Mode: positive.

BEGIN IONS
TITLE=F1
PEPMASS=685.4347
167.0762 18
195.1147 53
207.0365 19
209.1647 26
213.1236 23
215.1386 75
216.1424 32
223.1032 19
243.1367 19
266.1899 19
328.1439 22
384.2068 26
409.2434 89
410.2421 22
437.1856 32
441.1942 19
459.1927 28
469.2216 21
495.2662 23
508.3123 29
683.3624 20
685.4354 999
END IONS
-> Composition C42H63NaO4P+; not identified further. Another ion of the same compound would help confirm this. Eluted at 10.0 min.

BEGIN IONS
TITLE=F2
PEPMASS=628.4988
117.0920 60
133.0155 59
133.0849 999 C6H13O3+
134.0884 84
157.0081 56
162.0446 60
170.0555 68
174.9648 85
177.1121 427 C8H17O4+
239.1436 94
260.1564 70
283.1761 73
309.1962 67
326.1649 68
348.1136 58
371.2260 131 C16H35O9+
409.0695 59
415.2483 301
429.1309 57
483.1814 76
625.0408 67
626.2678 114
END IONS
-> Likely formula C32H66O10 ([M+NH4]+, ion C32H70NO10+). Eluted at 9.8 min.
Possible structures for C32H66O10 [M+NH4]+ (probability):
- CCCCCCCCCCCCCCOCCOCCOCCOCCOCCOCCOCCOCCOCCO (0.43)
- CC(C)(C)OCCCCCCCCCCCCOCCOCCOCCOCCOCCOCCOCCOCCO (0.05)
- not listed (0.52)

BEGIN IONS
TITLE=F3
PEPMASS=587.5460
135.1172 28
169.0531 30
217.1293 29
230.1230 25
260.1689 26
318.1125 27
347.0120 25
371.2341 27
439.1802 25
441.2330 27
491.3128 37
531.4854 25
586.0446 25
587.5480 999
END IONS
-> Composition C36H72N2NaO2+; not identified further. Another ion of the same compound would help confirm this. Eluted at 10.0 min.

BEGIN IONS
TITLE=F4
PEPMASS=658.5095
107.0714 64
131.0701 89 C6H11O3+
133.0851 999 C6H13O3+
134.0867 102
135.1022 65
170.0622 56
177.1117 559 C8H17O4+
178.1167 64
221.1346 68
239.1586 54
244.1038 70
245.1170 96 C15H17O3+
265.1657 71
267.1209 78 C14H19O5+
268.1675 82 C18H22NO+
342.2007 111 C18H30O6+•
371.2325 68
415.2545 101
459.2790 481 C20H43O11+
460.2779 88
528.2992 64
658.5106 78 C33H72NO11+ (precursor)
END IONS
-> Ion formula probably C33H72NO11+. A better scan would help confirm this. Eluted at 9.4 min.
Possible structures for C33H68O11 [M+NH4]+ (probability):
- C13-Alcohol-10-ethoxylate, CCCCCCCCCCCCCOCCOCCOCCOCCOCCOCCOCCOCCOCCOCCO (0.19)
- not listed (0.81)

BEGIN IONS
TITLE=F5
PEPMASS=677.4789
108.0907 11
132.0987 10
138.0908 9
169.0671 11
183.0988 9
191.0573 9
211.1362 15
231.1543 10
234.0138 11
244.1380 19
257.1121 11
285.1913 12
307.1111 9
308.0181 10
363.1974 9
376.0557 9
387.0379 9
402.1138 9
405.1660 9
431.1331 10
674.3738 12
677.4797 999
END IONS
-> Ion formula probably C34H70NaO11+. Another ion of the same compound would help confirm this. Eluted at 9.7 min.

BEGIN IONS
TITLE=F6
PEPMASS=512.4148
98.0721 69
133.0592 66
133.0845 999 C6H13O3+
134.0921 74
151.0906 95
177.1118 517 C8H17O4+
195.1156 129 C15H15+
198.9724 94
212.9340 65
221.1334 79
239.1509 149 C13H21NO3+•
245.1074 79
255.1421 103 C10H23O7+
256.2561 68
257.2650 66
274.2732 145 C16H36NO2+
283.1826 249
283.2630 80
299.1725 62
327.1982 410 C14H31O8+
328.1958 189 C13H30NO8+
368.2116 62
END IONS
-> Likely formula C26H54O8 ([M+NH4]+, ion C26H58NO8+). Eluted at 9.1 min.
Possible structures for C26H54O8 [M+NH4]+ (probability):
- Dodecylheptaglycol, CCCCCCCCCCCCOCCOCCOCCOCCOCCOCCOCCO (0.38)
- not listed (0.62)

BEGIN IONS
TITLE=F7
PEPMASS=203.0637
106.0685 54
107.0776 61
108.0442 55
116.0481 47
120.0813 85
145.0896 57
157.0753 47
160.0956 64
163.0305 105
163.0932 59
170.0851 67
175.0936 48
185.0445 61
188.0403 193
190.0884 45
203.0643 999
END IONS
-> Small ions: 157.0753 C10H9N2+, 116.0481 C8H6N+. No formula scored well. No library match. Eluted at 10.2 min.

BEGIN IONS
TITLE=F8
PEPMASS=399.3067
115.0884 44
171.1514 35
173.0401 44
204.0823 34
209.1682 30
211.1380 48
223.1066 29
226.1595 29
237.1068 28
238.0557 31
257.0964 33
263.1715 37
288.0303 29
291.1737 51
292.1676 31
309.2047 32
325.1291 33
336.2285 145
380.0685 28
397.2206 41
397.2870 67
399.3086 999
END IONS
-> Ion formula probably C21H44NaO5+. Another ion of the same compound would help confirm this. Eluted at 9.3 min.

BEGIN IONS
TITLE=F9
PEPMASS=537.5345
253.0435 14
256.2628 23
274.2740 11
281.2928 162 C18H37N2+
282.2781 999 C18H36NO+
283.2791 199
284.2854 33
285.2871 10
299.3058 200 C18H39N2O+
300.3061 39
537.5320 15 C34H69N2O2+ (precursor)
END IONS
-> Tentatively N-[2-(hexadecanoylamino)ethyl]hexadecanamide, CCCCCCCCCCCCCCCC(=O)NCCNC(=O)CCCCCCCCCCCCCCC or a related isomer (C34H68N2O2, [M+H]+). Eluted at 10.5 min.
Possible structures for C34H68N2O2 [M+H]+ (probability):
- N-[2-(hexadecanoylamino)ethyl]hexadecanamide, CCCCCCCCCCCCCCCC(=O)NCCNC(=O)CCCCCCCCCCCCCCC (0.68)
- not listed (0.32)

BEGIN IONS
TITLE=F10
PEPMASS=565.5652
137.1317 18
230.0930 22
230.9943 18
245.1249 18
246.1088 18
281.2947 178 C18H37N2+
282.2788 999 C18H36NO+
283.2803 238
299.3059 192 C18H39N2O+
300.3046 35
309.3255 88 C20H41N2+
310.3090 824 C20H40NO+
311.3104 122
312.3185 24
327.1008 21
327.3379 127
328.3393 20
329.2163 21
374.1832 18
423.1919 17
549.3296 16
563.3828 28
END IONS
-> [M+H]+ of C36H72N2O2; probably N-[2-(hexadecanoylamino)ethyl]octadecanamide, CCCCCCCCCCCCCCCCCC(=O)NCCNC(=O)CCCCCCCCCCCCCCC or a near isomer. Eluted at 9.7 min.
Possible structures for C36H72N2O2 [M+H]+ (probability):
- N-[2-(hexadecanoylamino)ethyl]octadecanamide, CCCCCCCCCCCCCCCCCC(=O)NCCNC(=O)CCCCCCCCCCCCCCC (0.73)
- not listed (0.27)

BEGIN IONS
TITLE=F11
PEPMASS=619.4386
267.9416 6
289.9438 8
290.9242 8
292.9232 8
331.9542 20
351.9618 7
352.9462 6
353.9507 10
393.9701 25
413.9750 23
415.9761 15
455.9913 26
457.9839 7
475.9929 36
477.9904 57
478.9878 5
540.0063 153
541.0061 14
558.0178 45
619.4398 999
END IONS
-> Ion formula probably C31H64NaO10+. Another ion of the same compound would help confirm this. Eluted at 9.4 min.

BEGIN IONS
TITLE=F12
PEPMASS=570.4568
131.0069 44
133.0854 999 C6H13O3+
134.0870 152
175.1023 38
177.1103 566 C8H17O4+
178.1123 67
195.1160 40
221.1346 97
222.1519 43
229.1545 39
239.1480 97 C10H23O6+
283.1718 132 C12H27O7+
305.1328 45
310.3062 87
327.2054 126
371.1568 36
371.2261 617 C16H35O9+
372.2301 122
373.2264 48
374.2037 38
412.1420 39
458.1534 46
END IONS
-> Likely formula C29H60O9 ([M+NH4]+, ion C29H64NO9+). Eluted at 9.5 min.
Possible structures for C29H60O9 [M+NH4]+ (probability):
- CCCCCCCCCCCC(C)OCCOCCOCCOCCOCCOCCOCCOCCO (0.27)
- CCCCCCCCCCCCCOCCOCCOCCOCCOCCOCCOCCOCCO (0.18)
- not listed (0.55)

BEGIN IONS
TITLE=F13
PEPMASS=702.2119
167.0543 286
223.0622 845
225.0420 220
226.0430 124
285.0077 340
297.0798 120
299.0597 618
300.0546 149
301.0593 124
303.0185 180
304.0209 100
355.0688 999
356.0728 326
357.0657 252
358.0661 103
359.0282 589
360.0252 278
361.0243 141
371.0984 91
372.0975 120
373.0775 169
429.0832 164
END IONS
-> Reads as siloxane background ion. Eluted at 10.6 min.

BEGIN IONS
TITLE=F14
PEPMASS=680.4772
149.1285 55
215.1373 82
383.1379 82 C22H24O4P+
384.1324 57 C21H23NO4P+
395.2211 62
402.2157 55 C23H33NO3P+
409.2417 287
439.2036 116 C26H32O4P+
440.2141 76
441.2215 68
495.2646 999 C30H40O4P+
496.2643 264
497.2720 68
508.3223 57
551.3283 603 C34H48O4P+
552.3248 179
553.3397 116 C34H50O4P+
607.3245 63
607.3880 440 C38H56O4P+ (C4H11N lost)
608.3995 194 C38H57O4P+•
663.4482 264 C42H64O4P+ (NH3 lost)
664.4604 141 C42H65O4P+•
END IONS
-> [M+NH4]+ of C42H63O4P, probably Tris(2,4-di-tert-butylphenyl)phosphate, CC(C)(C)c1ccc(OP(=O)(Oc2ccc(C(C)(C)C)cc2C(C)(C)C)Oc2ccc(C(C)(C)C)cc2C(C)(C)C)c(C(C)(C)C)c1. Eluted at 10.1 min.
Possible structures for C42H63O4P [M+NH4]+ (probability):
- Tris(2,4-di-tert-butylphenyl)phosphate, CC(C)(C)c1ccc(OP(=O)(Oc2ccc(C(C)(C)C)cc2C(C)(C)C)Oc2ccc(C(C)(C)C)cc2C(C)(C)C)c(C(C)(C)C)c1 (0.71)
- not listed (0.29)

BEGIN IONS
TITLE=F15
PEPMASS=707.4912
125.0681 6
133.0872 12
147.0749 15
178.1177 6
197.1276 6
213.1584 8
241.1548 15
244.1290 123
245.1364 19 C12H21O5+
269.1511 8
323.9135 6
364.1942 7
366.2049 25
411.0984 6
428.2529 7
437.1822 13
465.2663 7 C20H42NaO10+
502.1937 6
661.3173 7
666.3136 7
704.2715 7
707.4914 999 C35H72NaO12+ (precursor)
END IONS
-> Ion formula probably C35H72NaO12+. Another ion of the same compound would help confirm this. Eluted at 9.4 min.

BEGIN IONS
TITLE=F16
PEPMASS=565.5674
116.0712 31
130.0514 40
176.0645 30
212.0876 27
245.1222 33
281.2974 130
282.2774 840 C18H36NO+
283.2808 196
293.1069 31
297.1042 37
299.3059 111 C18H39N2O+
300.3131 61
308.2957 37
309.3299 101
310.3091 999 C20H40NO+
311.3103 215
312.3241 24
320.1666 25
327.3329 130
328.3367 37
410.1707 24
563.2336 28
END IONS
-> Tentatively N-[2-(hexadecanoylamino)ethyl]octadecanamide, CCCCCCCCCCCCCCCCCC(=O)NCCNC(=O)CCCCCCCCCCCCCCC or a related isomer (C36H72N2O2, [M+H]+). A better scan would help confirm this. Eluted at 10.2 min.
Possible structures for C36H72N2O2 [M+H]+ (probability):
- N-[2-(hexadecanoylamino)ethyl]octadecanamide, CCCCCCCCCCCCCCCCCC(=O)NCCNC(=O)CCCCCCCCCCCCCCC (0.70)
- not listed (0.30)

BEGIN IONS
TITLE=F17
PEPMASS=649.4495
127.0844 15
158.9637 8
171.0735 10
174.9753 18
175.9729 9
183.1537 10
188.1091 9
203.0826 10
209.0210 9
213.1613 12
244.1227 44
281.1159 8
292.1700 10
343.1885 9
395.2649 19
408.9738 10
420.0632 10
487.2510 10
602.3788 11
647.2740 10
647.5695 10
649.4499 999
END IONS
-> Ion formula probably C32H66NaO11+. Another ion of the same compound would help confirm this. Eluted at 9.0 min.

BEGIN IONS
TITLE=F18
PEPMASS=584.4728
127.0852 54
133.0847 999 C6H13O3+
134.0879 130
175.0905 112
177.1117 691 C8H17O4+
178.1126 57
195.1254 117 C11H17NO2+•
206.0666 56
239.1437 109
262.0798 63
283.1801 109
295.1510 68
298.1522 86
300.2768 64
328.2094 98
329.1562 72
371.2261 558 C16H35O9+
372.2325 250
567.4448 57 C30H63O9+ (NH3 lost)
582.2485 59
582.2812 107
584.4758 89 C30H66NO9+ (precursor)
END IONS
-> Tentatively CCCCCCCCCCCCCCOCCOCCOCCOCCOCCOCCOCCOCCO or a related isomer (C30H62O9, [M+NH4]+). A better scan would help confirm this. Eluted at 9.8 min.
Possible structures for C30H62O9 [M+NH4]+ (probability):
- CCCCCCCCCCCCCCOCCOCCOCCOCCOCCOCCOCCOCCO (0.60)
- not listed (0.40)

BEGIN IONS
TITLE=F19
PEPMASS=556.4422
133.0855 999 C6H13O3+
133.1197 59
139.0482 58
146.0976 62
160.0772 59
169.0636 67 C12H9O+
177.1113 392 C8H17O4+
178.1150 145
213.1421 67
221.1373 124 C10H21O5+
223.1409 62
239.1522 80
241.0753 82
244.1265 59
271.0947 56
283.1787 95
311.1052 55
327.1955 107
371.2296 538
372.2297 212
389.1125 57
554.3435 58
END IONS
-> Likely formula C28H58O9 ([M+NH4]+, ion C28H62NO9+). A better scan would help confirm this. Eluted at 9.1 min.
Possible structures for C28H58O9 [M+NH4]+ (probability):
- Octaethylene glycol monododecyl ether, CCCCCCCCCCCCOCCOCCOCCOCCOCCOCCOCCOCCO (0.38)
- not listed (0.62)

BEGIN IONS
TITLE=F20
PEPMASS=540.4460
121.0880 29
133.0851 999
134.0907 51
148.0728 31
177.1114 262
195.1235 32
222.1408 31
256.2619 567 C16H34NO+
257.2626 108
282.2783 296 C18H36NO+
283.0865 32
283.1752 60 C12H27O7+
283.2660 307
284.2897 338
285.2905 81
299.3018 75
311.0691 31
311.2940 475
312.2996 88
316.1349 32
327.1989 549 C14H31O8+
328.2054 79
END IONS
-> Ion formula probably C28H62NO8+. Eluted at 9.8 min.

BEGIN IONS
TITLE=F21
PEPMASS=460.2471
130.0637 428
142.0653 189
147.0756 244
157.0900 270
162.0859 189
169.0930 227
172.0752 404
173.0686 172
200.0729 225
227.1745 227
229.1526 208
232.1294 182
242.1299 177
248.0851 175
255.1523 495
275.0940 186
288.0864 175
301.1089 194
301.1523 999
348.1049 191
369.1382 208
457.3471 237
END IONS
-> Small ions: 147.0756 C5H11N2O3+, 142.0653 C10H8N+, 130.0637 C9H8N+. Commonly read as 130.0637 (indole methylene), though other structures fit. No formula scored well. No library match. Eluted at 8.9 min.

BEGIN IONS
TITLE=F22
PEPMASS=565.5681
126.0606 28
139.0496 37
151.0849 26
171.0632 26
185.1088 28
229.1565 34
281.2950 165 C18H37N2+
282.2779 999 C18H36NO+
283.2805 183
284.2926 34
285.2608 29
299.3027 158 C18H39N2O+
300.3097 29
309.3255 153 C20H41N2+
310.3099 998 C20H40NO+
311.3140 293
324.1450 26
327.3358 178 C20H43N2O+
328.3381 49
371.1609 36
562.4060 84
563.4052 42
END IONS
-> [M+H]+ of C36H72N2O2; probably N-[2-(hexadecanoylamino)ethyl]octadecanamide, CCCCCCCCCCCCCCCCCC(=O)NCCNC(=O)CCCCCCCCCCCCCCC or a near isomer. Eluted at 9.3 min.
Possible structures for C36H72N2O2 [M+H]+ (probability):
- N-[2-(hexadecanoylamino)ethyl]octadecanamide, CCCCCCCCCCCCCCCCCC(=O)NCCNC(=O)CCCCCCCCCCCCCCC (0.72)
- not listed (0.28)

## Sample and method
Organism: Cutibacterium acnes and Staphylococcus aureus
MS platform: maXis
Material: culture supernatant XAD16 extract
Medium: BHI liquid medium
Treatment: coculture
Setting: anaerobic culture
Strain: KPA171202 and JE2
Method: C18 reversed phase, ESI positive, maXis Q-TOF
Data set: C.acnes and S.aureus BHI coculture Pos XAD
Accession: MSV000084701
